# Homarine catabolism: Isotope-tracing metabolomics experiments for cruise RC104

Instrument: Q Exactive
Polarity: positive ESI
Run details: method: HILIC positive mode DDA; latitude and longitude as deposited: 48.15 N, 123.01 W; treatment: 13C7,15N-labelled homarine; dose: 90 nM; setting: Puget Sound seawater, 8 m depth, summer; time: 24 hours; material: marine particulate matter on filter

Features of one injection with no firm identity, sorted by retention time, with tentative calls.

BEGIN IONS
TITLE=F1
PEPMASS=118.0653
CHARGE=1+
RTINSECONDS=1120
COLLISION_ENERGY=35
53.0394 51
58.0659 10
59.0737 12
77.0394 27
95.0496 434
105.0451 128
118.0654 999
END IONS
Ion formula probably C8H8N+.

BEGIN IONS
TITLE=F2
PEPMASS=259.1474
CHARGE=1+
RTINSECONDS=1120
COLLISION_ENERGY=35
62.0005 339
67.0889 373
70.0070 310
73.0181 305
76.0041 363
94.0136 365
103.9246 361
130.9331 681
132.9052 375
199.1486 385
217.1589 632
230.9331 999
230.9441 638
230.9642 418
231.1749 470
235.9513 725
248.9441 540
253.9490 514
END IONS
Likely inorganic or metal-containing ion. A better scan would help confirm this. Estimated probability 0.78.

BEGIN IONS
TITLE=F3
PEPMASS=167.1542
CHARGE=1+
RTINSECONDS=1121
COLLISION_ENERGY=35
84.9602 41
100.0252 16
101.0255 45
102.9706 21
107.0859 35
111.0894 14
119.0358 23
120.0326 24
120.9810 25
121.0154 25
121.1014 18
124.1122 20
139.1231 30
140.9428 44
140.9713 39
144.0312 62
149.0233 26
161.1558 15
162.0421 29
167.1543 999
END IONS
Ion formula probably C10H19N2+. This spectrum alone may not be enough to confirm it.

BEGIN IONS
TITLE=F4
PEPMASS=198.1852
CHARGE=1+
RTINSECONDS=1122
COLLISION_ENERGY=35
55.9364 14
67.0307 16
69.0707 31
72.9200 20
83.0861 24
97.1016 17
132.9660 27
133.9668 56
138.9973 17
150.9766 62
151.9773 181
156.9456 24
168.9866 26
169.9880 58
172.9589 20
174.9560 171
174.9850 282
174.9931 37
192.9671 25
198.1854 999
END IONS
Likely inorganic or metal-containing ion. Estimated probability 0.80. The spectrum may be mixed.

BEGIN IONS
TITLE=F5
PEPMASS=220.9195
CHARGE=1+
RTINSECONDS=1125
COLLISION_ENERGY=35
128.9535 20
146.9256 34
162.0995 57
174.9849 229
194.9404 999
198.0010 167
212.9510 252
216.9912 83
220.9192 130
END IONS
Likely inorganic or metal-containing ion. Estimated probability 0.80.

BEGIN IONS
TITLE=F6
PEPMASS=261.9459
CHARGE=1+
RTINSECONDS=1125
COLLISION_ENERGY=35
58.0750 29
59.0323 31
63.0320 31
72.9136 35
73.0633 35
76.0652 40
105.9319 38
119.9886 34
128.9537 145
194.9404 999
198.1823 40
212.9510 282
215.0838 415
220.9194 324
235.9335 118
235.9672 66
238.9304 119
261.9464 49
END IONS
Likely inorganic or metal-containing ion. Estimated probability 0.80.

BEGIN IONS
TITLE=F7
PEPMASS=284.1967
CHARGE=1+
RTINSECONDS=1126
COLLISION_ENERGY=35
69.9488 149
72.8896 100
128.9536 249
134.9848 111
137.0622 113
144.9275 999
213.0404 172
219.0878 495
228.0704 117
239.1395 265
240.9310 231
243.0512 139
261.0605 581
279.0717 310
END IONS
Likely inorganic or metal-containing ion. A better scan would help confirm this. Estimated probability 0.78.

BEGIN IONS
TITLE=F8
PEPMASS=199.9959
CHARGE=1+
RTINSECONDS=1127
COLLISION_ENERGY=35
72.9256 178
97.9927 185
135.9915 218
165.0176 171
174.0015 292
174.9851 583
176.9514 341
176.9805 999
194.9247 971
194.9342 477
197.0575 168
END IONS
Likely inorganic or metal-containing ion. Estimated probability 0.80. The spectrum may be mixed.
